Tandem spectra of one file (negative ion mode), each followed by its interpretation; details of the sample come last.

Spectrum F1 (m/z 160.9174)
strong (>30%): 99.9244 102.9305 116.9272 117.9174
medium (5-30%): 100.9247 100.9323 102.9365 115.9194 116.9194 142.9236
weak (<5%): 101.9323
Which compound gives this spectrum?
Reads as inorganic or metal-containing ion. The spectrum may be mixed. tR 434 s. CE 21.5.

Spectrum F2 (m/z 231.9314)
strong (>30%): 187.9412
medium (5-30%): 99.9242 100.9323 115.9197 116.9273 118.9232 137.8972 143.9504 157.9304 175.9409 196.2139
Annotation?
Reads as inorganic or metal-containing ion. tR 434 s. CE 21.5.

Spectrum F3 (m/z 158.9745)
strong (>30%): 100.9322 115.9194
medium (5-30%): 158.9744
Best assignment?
Reads as inorganic or metal-containing ion. tR 435 s. CE 21.5.

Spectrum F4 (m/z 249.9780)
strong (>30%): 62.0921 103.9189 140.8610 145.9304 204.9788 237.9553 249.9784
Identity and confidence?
Reads as inorganic or metal-containing ion. tR 436 s. CE 21.5.

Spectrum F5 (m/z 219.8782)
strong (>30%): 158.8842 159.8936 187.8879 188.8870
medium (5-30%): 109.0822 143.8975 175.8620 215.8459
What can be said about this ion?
Reads as inorganic or metal-containing ion. tR 436 s. CE 21.5.

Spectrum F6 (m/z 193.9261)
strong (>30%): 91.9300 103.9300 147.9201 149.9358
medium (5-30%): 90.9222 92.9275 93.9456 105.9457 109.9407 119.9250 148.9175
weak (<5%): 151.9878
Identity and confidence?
Reads as inorganic or metal-containing ion. tR 436 s. CE 21.5.

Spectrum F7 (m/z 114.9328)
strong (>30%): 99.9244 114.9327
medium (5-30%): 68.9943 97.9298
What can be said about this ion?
Reads as inorganic or metal-containing ion. This scan alone may not settle the call. tR 437 s. CE 21.5.

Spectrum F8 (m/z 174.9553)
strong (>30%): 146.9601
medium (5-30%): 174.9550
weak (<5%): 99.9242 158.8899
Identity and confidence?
Reads as inorganic or metal-containing ion. tR 437 s. CE 21.5.

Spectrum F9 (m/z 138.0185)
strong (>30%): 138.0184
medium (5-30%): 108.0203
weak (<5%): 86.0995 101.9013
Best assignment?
Reads as inorganic or metal-containing ion. This scan alone may not settle the call. tR 437 s. CE 21.5.

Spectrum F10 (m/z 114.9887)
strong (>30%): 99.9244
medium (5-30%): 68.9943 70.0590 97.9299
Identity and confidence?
Reads as inorganic or metal-containing ion. This scan alone may not settle the call. The spectrum may be mixed. tR 438 s. CE 21.5.

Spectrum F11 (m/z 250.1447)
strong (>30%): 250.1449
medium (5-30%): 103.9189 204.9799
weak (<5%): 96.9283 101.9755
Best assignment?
Reads as inorganic or metal-containing ion. This scan alone may not settle the call. tR 438 s. CE 21.5.

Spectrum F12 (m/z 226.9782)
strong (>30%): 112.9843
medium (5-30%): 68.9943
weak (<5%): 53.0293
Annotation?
Reads as inorganic or metal-containing ion. tR 438 s. CE 21.5.

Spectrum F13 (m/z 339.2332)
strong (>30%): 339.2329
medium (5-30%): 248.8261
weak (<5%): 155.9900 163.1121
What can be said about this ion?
Ion formula probably C23H31O2-. tR 439 s. CE 21.5.

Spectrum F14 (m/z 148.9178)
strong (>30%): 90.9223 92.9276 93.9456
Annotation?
Reads as inorganic or metal-containing ion. tR 439 s. CE 21.5.

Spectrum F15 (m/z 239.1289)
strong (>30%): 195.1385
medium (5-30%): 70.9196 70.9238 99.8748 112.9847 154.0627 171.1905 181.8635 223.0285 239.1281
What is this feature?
Ion formula probably C13H19O4-. This scan alone may not settle the call. tR 439 s. CE 21.5.
Peak formulas, by exact mass: 239.1281 precursor; 195.1385 C12H19O2- (loss of CO2); 154.0627 C8H10O3-•

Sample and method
Source: Solanum lycopersicum
Acquired on: Thermo Q Exactive Plus Orbitrap
Sample: treatment: hypoxia (48 h waterlogging); method: C30 reversed phase, negative mode; extract: isopropanol/chloroform/methanol lipid extraction; material: roots; strain: Moneymaker; chromatography: Reversed phase; Thermo Accucore C30 (150 x 2.1mm,2.6um)
Project: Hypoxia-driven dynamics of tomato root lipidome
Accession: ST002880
